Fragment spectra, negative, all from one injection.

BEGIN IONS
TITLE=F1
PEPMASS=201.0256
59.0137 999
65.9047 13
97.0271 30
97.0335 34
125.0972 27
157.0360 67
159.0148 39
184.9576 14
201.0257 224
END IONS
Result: Tentative formulas, best first: C5H5N4O5- (score 0.31, explains 74%). Retention 7.3 min. Collision energy 30.

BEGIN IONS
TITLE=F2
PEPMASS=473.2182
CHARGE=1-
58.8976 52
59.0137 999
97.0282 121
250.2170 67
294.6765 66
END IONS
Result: Ion formula probably C26H33O8-. This scan alone may not settle the call. Retention 7.3 min. Collision energy 30.
Annotated peaks: 59.0137: C2H3O2-

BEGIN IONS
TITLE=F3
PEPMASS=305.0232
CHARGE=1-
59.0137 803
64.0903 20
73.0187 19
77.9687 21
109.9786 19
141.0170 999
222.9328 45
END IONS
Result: Likely salt cluster ion: C8H12O8Na3-. Retention 7.3 min. Collision energy 30.

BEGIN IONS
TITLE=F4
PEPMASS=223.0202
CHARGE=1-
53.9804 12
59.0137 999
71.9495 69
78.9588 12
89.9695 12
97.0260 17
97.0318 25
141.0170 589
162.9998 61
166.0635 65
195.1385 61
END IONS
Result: Likely salt cluster ion: C6H9O6Na2-. Retention 7.3 min. Collision energy 30.

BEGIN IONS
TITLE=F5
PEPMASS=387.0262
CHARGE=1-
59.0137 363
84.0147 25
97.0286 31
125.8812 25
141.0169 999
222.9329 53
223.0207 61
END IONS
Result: Likely salt cluster ion: C10H15O10Na4-. Retention 7.4 min. Collision energy 30.

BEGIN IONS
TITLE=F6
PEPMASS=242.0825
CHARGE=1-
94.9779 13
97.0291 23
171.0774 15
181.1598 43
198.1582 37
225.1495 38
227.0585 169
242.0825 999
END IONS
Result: Ion C14H12NO3-, likely [M-H]- of C14H13NO3; structure open. Retention 7.4 min. Collision energy 30.
Annotated peaks: 97.0291: C5H5O2- (C9H7NO lost); 227.0585: C13H9NO3-•; 242.0825: precursor

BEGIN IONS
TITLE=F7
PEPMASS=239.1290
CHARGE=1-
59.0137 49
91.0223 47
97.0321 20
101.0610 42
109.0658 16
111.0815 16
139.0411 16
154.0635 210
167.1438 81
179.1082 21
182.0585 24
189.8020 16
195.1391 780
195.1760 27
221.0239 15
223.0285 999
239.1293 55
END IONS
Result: Ion C13H19O4-, likely [M-H]- of C13H20O4; structure open. Some main peaks are unassigned, so the spectrum may be mixed. Retention 7.4 min. Collision energy 30.

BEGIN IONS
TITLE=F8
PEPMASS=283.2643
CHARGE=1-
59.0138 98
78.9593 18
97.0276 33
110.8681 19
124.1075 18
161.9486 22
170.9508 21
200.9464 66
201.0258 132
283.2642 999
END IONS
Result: Ion C18H35O2-, likely [M-H]- of C18H36O2; structure open. Retention 7.4 min. Collision energy 30.

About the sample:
Organism: Mus musculus
Mass spectrometer: Thermo Q Exactive Plus Orbitrap
Study design: Mouse N2A cells lacking Piezo1 were transfected with an empty tdTomato vector (mock), TMEM120A or TMEM120B. Lipid profiles were compared to test whether TMEM120A changes cellular lipid content, which could explain its inhibition of PIEZO2 channels.
Time: 48 hours after transfection
Strain: N2A Piezo1 knockout cell line
Method: negative ionization, reversed phase lipidomics
Material: Neuro2A cells
This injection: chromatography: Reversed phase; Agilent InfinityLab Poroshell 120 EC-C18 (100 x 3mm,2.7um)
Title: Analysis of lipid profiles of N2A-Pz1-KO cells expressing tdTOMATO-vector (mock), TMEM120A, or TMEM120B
